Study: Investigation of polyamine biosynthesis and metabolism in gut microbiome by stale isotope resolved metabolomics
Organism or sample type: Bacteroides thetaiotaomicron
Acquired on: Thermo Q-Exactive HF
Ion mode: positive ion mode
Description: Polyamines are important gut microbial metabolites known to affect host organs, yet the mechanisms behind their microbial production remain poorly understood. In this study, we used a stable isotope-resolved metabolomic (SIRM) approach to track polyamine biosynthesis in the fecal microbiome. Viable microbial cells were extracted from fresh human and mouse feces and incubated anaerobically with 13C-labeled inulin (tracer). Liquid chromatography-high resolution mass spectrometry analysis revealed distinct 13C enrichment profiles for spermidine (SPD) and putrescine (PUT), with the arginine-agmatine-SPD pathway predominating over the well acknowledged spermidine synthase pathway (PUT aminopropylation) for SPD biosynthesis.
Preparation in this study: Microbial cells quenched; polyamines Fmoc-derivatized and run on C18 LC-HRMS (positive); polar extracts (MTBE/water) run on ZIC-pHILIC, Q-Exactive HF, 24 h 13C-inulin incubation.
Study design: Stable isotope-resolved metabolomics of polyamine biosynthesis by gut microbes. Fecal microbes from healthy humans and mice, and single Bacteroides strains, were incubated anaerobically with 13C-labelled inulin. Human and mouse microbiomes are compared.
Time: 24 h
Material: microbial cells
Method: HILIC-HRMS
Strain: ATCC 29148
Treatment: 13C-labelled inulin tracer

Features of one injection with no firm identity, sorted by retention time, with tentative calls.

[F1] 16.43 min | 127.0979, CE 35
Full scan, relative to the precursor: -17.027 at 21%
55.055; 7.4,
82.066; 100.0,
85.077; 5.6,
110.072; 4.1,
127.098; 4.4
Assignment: Ion formula C5H11N4+; adduct and structure open.

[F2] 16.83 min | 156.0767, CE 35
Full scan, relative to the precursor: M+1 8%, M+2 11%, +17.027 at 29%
83.061; 4.7 [C4H7N2+ loss of C2H3NO2],
85.040; 3.9,
85.077; 5.6 [C4H9N2+ loss of C2HNO2],
95.061; 8.5 [C5H7N2+ loss of CH3NO2],
98.060; 6.0 [C5H8NO+ loss of CH2N2O],
110.072; 100.0 [C5H8N3+ loss of CH2O2],
113.108; 10.2,
127.087; 12.2,
156.076; 20.8 [C6H10N3O2+ precursor]
Assignment: [M+H]+ of C6H9N3O2; a weak lead is histidine, NC(Cc1c[nH]cn1)C(=O)O or something close to it. Likely class: Carboxylic acids and derivatives. Estimated probability 0.63.
Structure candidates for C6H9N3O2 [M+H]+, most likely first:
histidine, NC(Cc1c[nH]cn1)C(=O)O, p=45%
something else, p=55%

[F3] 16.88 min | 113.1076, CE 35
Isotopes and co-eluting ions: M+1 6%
63.059; 10.4,
68.050; 25.1 [C4H6N+ loss of C2H7N],
69.071; 11.2 [C5H9+ loss of CH4N2],
70.066; 71.4 [C4H8N+ loss of C2H5N],
79.055; 19.4,
95.061; 82.7,
96.081; 100.0 [C6H10N+ loss of NH3],
113.108; 54.6 [C6H13N2+ precursor]
Assignment: Ion C6H13N2+, likely [M+H]+ of C6H12N2; structure open. Estimated probability 0.88.

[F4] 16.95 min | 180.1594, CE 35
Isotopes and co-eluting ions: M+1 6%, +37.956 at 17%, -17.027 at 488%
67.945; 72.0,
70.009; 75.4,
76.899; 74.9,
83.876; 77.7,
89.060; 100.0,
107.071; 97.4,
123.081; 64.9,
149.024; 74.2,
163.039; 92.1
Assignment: Ion formula probably C8H22NO3+. Some main peaks are unassigned, so the spectrum may be mixed.

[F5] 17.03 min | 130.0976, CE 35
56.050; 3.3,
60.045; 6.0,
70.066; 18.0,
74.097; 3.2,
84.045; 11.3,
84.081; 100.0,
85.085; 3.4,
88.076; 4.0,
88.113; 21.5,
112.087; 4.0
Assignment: Ion formula C5H12N3O+; adduct and structure open. May be an in-source fragment. The spectrum may be mixed.

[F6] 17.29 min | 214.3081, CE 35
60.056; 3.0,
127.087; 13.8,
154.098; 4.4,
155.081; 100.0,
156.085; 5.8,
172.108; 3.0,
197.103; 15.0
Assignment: Formula: undetermined. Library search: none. The spectrum may be mixed.

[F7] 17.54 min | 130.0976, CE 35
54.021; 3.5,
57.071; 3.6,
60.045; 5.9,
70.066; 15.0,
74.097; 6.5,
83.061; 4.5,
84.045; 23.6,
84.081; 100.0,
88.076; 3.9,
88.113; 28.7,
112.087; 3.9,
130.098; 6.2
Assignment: Ion formula C5H12N3O+; adduct and structure open. May be an in-source fragment. The spectrum may be mixed.

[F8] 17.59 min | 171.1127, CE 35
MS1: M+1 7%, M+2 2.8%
72.045; 9.5 [C3H6NO+ loss of C5H9NO],
83.086; 2.6 [C6H11+ loss of C2H4N2O2],
89.072; 13.5 [C3H9N2O+ loss of C5H6O],
125.108; 48.0 [C7H13N2+ loss of CH2O2],
126.092; 3.2 [C7H12NO+ loss of CH3NO],
154.087; 2.3 [C8H12NO2+ loss of NH3],
171.113; 100.0 [C8H15N2O2+ precursor]
Assignment: Ion C8H15N2O2+, likely [M+H]+ of C8H14N2O2; structure open. Likely class: Carboxylic acids and derivatives. Estimated probability 0.84.

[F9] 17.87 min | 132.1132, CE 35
55.055; 9.8 [C4H7+ loss of CH7N3O],
60.045; 8.4 [C2H6NO+ loss of C3H8N2],
60.056; 16.9,
70.066; 100.0 [C4H8N+ loss of CH6N2O],
73.065; 24.5 [C4H9O+ loss of CH5N3],
86.097; 36.8,
88.076; 11.3 [C4H10NO+ loss of CH4N2],
90.092; 23.0 [C4H12NO+ loss of CH2N2],
115.087; 10.1 [C5H11N2O+ loss of NH3],
116.071; 42.3,
132.113; 73.9 [C5H14N3O+ precursor]
Assignment: Ion C5H14N3O+, likely [M+H]+ of C5H13N3O; structure open. Estimated probability 0.73. The spectrum may be mixed.
Structure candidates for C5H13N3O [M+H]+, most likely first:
4-Guanidino-1-butanol, N=C(N)NCCCCO, p=15%
something else, p=85%

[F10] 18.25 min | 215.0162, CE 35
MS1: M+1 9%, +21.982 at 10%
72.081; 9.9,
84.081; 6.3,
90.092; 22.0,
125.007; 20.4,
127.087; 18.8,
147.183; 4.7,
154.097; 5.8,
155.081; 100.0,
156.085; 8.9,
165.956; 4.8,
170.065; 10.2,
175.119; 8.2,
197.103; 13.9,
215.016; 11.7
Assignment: Formula: undetermined. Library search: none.

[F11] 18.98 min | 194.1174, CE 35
71.074; 6.7,
72.081; 100.0 [C4H10N+],
73.085; 3.5,
123.011; 64.7,
135.044; 19.1 [C8H7O2+ loss of C3H9N],
147.080; 7.8 [C10H11O+ loss of CH5NO],
163.039; 4.2,
176.962; 3.6,
194.118; 36.5 [C11H16NO2+ precursor]
Assignment: Ion formula probably C11H16NO2+. The call may need more than this one scan. Estimated probability 0.84. The spectrum may be mixed.

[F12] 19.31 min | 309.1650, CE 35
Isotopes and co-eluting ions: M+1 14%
66.063; 10.9,
66.884; 12.2,
73.084; 11.7,
81.034; 19.4 [C5H5O+],
84.081; 64.4 [C5H10N+],
128.071; 65.5 [C6H10NO2+],
130.086; 37.6 [C6H12NO2+],
147.113; 12.0 [C6H15N2O2+],
154.924; 10.3,
225.123; 100.0 [C11H17N2O3+ loss of CH8O4],
273.144; 48.1 [C12H21N2O5+ loss of 2 H2O],
291.154; 24.0,
304.867; 27.7,
309.166; 19.2 [C12H25N2O7+ precursor]
Assignment: Tentatively fructosyl-lysine, NC(CCCCNCC(=O)C(O)C(O)C(O)CO)C(=O)O (C12H24N2O7, [M+H]+). Likely class: Carboxylic acids and derivatives. Estimated probability 0.61.
Structure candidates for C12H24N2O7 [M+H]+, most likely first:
fructosyl-lysine, NC(CCCCNCC(=O)C(O)C(O)C(O)CO)C(=O)O, p=61%
NC(CCCCNC(C=O)C(O)C(O)C(O)CO)C(=O)O, p=4%
NC(CCCCNCC1(O)OCC(O)C(O)C1O)C(=O)O, p=3%
NCCCCC(NCC(=O)C(O)C(O)C(O)CO)C(=O)O, p=3%
something else, p=29%

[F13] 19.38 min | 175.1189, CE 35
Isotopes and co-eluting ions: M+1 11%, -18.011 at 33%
56.083; 17.1,
60.056; 40.4,
65.004; 20.6,
65.084; 16.6,
70.066; 100.0 [C4H8N+],
88.022; 21.6,
96.062; 18.3,
105.950; 19.8,
116.071; 55.1 [C5H10NO2+ loss of CH5N3],
130.032; 26.5,
130.098; 20.3 [C5H12N3O+ loss of CH3NO],
132.081; 21.2,
158.092; 24.3 [C6H12N3O2+ loss of NH3],
175.119; 76.7 [C6H15N4O2+ precursor]
Assignment: Tentatively Arginine, NC(N)=NCCCC(N)C(=O)O (C6H14N4O2, [M+H]+). The call may need more than this one scan. Estimated probability 0.62.
Structure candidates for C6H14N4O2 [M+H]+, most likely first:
Arginine, NC(N)=NCCCC(N)C(=O)O, p=62%
something else, p=38%

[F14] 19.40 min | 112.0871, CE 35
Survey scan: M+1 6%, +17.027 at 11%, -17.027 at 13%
60.957; 7.8,
70.066; 100.0 [C4H8N+ loss of CH2N2],
83.061; 6.7 [C4H7N2+ loss of CH3N],
95.061; 39.8 [C5H7N2+ loss of NH3],
96.081; 29.5,
112.087; 15.5 [C5H10N3+ precursor]
Assignment: Ion C5H10N3+, likely [M+H]+ of C5H9N3; structure open. Estimated probability 0.88.

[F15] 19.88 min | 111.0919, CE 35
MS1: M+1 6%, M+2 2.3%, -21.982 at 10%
70.066; 19.9 [C4H8N+ loss of C2H3N],
93.900; 1.6,
95.061; 4.2 [C5H7N2+ loss of CH4],
111.092; 100.0 [C6H11N2+ precursor]
Assignment: Ion formula probably C6H11N2+. Estimated probability 0.76.

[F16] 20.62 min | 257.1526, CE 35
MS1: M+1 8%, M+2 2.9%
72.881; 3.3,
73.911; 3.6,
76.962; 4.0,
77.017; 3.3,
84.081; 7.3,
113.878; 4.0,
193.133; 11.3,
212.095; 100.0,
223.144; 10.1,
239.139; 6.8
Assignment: Neutral losses: C2H7N to 212.095. Low-mass fragments fit 84.081 C5H10N+. Formula: undetermined. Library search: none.
